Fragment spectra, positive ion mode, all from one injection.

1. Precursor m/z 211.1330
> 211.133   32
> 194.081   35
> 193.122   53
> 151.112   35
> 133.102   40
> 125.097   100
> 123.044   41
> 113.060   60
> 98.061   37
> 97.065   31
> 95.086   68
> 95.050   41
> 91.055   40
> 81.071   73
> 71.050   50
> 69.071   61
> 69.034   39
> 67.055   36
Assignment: Ion C12H19O3+, likely [M+H]+ of C12H18O3; structure open. Estimated probability 0.81. It comes off at 562 s.
Peaks: 67.055 C5H7+ | 69.034 C4H5O+ | 69.071 C5H9+ | 71.050 C4H7O+ | 81.071 C6H9+ | 91.055 C7H7+ | 95.050 C6H7O+ | 95.086 C7H11+ | 97.065 C6H9O+ | 113.060 C6H9O2+ (C6H10O lost) | 123.044 C7H7O2+ (C5H12O lost) | 125.097 C8H13O+ (C4H6O2 lost) | 133.102 C10H13+ (C2H6O3 lost) | 151.112 C10H15O+ (C2H4O2 lost) | 211.133 C12H19O3+ (precursor)

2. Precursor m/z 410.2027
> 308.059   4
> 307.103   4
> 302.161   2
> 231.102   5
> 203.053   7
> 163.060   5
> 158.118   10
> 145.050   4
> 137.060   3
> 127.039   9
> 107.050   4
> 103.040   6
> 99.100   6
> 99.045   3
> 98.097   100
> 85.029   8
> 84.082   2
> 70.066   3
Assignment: Ion formula probably C17H32NO10+. This ion alone may not settle the call. Estimated probability 0.81. It comes off at 549 s.
Peaks: 85.029 C4H5O2+ | 98.097 C6H12N+ | 103.040 C4H7O3+ | 127.039 C6H7O3+ | 145.050 C6H9O4+ | 158.118 C8H16NO2+ | 163.060 C6H11O5+ | 231.102 C14H15O3+

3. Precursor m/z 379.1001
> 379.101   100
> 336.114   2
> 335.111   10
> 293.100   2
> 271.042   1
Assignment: Tentatively O=C(O)CC(=O)OCC1OC(OCc2ccccc2)C(O)C(O)C1O or a related isomer (C16H20O9, [M+Na]+). Estimated probability 0.66. It comes off at 535 s.
Peaks: 335.111 C15H20NaO7+ (CO2 lost) | 379.101 C16H20NaO9+ (precursor)
Chance of each structure for C16H20O9 [M+Na]+: O=C(O)CC(=O)OCC1OC(OCc2ccccc2)C(O)C(O)C1O (66%) | Cc1ccc(OC2OC(COC(=O)CC(=O)O)C(O)C(O)C2O)cc1 (in silico) (3%) | other (31%)

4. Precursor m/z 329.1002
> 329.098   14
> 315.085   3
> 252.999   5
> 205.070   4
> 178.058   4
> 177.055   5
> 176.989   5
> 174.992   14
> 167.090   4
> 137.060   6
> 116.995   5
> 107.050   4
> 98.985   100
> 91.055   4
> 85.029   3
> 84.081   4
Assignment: Ion C13H22KO7+, likely [M+K]+ of C13H22O7; structure open. This ion alone may not settle the call. Estimated probability 0.90. It comes off at 548 s.
Peaks: 98.985 C2H4KO2+ | 107.050 C7H7O+ | 116.995 C2H6KO3+ | 137.060 C8H9O2+ | 177.055 C10H9O3+ | 329.098 C13H22KO7+ (precursor)

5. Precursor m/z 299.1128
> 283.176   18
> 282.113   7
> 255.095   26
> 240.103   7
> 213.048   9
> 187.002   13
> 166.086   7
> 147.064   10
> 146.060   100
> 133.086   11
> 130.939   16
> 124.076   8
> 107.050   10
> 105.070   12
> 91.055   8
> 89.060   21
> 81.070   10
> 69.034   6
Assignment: Ion formula probably C14H19O7+. This spectrum alone may not be enough to confirm it. Much of the strong signal is not assigned to this ion. It comes off at 541 s.

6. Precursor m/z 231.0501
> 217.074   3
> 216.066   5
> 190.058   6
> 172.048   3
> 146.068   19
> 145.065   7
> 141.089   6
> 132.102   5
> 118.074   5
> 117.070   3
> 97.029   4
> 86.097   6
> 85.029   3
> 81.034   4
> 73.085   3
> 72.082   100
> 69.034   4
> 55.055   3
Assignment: Ion formula probably C9H11O7+. This spectrum alone may not be enough to confirm it. Much of the strong signal is not assigned to this ion. It comes off at 553 s.

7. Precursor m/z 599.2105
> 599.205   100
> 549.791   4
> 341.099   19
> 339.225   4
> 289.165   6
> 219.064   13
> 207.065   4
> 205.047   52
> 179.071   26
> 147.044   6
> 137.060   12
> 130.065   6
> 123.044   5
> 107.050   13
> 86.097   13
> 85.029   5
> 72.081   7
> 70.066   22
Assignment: By mass alone: 130.065 C9H8N+, 123.044 C7H7O2+, 107.050 C7H7O+, 86.097 C5H12N+, 85.029 C4H5O2+, 72.081 C4H10N+. No confident formula. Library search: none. It comes off at 557 s.

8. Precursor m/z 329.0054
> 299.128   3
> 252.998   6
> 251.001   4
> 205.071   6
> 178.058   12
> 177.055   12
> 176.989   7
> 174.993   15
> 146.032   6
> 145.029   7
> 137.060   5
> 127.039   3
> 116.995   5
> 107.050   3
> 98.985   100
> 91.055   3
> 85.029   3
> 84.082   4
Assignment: Formula candidates: C12H10O9P+ 0.25. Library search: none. It comes off at 547 s.

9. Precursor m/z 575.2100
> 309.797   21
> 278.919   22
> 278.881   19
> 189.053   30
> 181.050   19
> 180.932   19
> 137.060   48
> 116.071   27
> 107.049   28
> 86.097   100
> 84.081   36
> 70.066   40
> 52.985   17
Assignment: By mass alone: 137.060 C8H9O2+, 116.071 C5H10NO2+, 107.049 C7H7O+, 86.097 C5H12N+, 84.081 C5H10N+, 70.066 C4H8N+. No confident formula. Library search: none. It comes off at 534 s.

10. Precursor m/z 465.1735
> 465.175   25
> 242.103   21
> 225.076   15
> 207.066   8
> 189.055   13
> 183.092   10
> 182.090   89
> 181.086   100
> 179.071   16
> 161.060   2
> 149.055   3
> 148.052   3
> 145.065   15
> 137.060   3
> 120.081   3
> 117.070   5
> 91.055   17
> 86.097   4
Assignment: By mass alone: 145.065 C10H9O+, 117.070 C9H9+, 91.055 C7H7+. No confident formula. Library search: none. It comes off at 552 s.

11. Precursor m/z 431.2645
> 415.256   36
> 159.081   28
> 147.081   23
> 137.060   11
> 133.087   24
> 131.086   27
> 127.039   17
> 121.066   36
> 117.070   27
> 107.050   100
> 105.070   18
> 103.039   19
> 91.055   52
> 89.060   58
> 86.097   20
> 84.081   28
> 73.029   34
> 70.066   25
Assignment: By mass alone: 147.081 C10H11O+, 133.087 C6H13O3+, 131.086 C10H11+, 127.039 C6H7O3+, 121.066 C8H9O+, 117.070 C9H9+, 107.050 C7H7O+, 105.070 C8H9+, 103.039 C4H7O3+, 91.055 C7H7+, 89.060 C4H9O2+, 86.097 C5H12N+, 84.081 C5H10N+, 73.029 C3H5O2+, 70.066 C4H8N+. No confident formula. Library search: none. It comes off at 545 s.

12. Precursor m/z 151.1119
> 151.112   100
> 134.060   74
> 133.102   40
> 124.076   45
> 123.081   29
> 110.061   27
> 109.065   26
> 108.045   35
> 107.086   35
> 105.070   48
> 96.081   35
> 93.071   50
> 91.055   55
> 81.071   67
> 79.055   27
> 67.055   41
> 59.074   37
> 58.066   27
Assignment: The ion is C10H15O+. Estimated probability 0.99. It comes off at 540 s.
Peaks: 67.055 C5H7+ (C5H8O lost) | 79.055 C6H7+ (C4H8O lost) | 81.071 C6H9+ (C4H6O lost) | 91.055 C7H7+ (C3H8O lost) | 93.071 C7H9+ (C3H6O lost) | 105.070 C8H9+ (C2H6O lost) | 107.086 C8H11+ (C2H4O lost) | 109.065 C7H9O+ (C3H6 lost) | 123.081 C8H11O+ (C2H4 lost) | 133.102 C10H13+ (H2O lost) | 151.112 C10H15O+ (precursor)

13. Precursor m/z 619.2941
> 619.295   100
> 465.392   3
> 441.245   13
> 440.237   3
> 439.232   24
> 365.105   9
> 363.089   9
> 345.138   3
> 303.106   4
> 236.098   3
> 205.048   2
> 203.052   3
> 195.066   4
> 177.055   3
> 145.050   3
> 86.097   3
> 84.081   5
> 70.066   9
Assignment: Mass differences fit C6H12O6 to 439.232. By mass alone: 86.097 C5H12N+, 84.081 C5H10N+, 70.066 C4H8N+. No confident formula. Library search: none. It comes off at 541 s.

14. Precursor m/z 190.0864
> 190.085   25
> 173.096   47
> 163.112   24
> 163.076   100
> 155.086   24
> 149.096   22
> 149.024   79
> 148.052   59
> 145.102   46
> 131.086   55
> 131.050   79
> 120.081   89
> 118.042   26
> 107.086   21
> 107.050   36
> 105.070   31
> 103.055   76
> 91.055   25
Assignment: Ion formula probably C11H12NO2+. Estimated probability 0.65. It comes off at 534 s.
Peaks: 91.055 C7H7+ (C4H5NO2 lost) | 103.055 C8H7+ (C3H5NO2 lost) | 105.070 C8H9+ (C3H3NO2 lost) | 107.050 C7H7O+ (C4H5NO lost) | 107.086 C8H11+ (C3HNO2 lost) | 118.042 C8H6O+• | 120.081 C8H10N+ (C3H2O2 lost) | 131.050 C9H7O+ (C2H5NO lost) | 131.086 C10H11+ (CHNO2 lost) | 148.052 C9H8O2+• | 163.076 C10H11O2+ (HCN lost) | 190.085 C11H12NO2+ (precursor)

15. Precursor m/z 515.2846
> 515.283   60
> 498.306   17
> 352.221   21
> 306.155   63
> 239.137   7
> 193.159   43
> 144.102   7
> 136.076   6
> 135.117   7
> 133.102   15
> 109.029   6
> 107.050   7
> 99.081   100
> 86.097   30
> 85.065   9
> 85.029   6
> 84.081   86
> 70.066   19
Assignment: By mass alone: 135.117 C10H15+, 133.102 C10H13+, 109.029 C6H5O2+, 107.050 C7H7O+, 99.081 C6H11O+, 85.065 C5H9O+, 85.029 C4H5O2+, 84.081 C5H10N+, 70.066 C4H8N+. No confident formula. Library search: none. It comes off at 542 s.

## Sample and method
Source: Cyrtopodium glutiniferum
Acquired on: Q Exactive Plus
Preparation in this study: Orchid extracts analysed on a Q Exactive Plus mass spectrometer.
Study: Cyrtopodium glutiniferum Atlantic Forest
Repository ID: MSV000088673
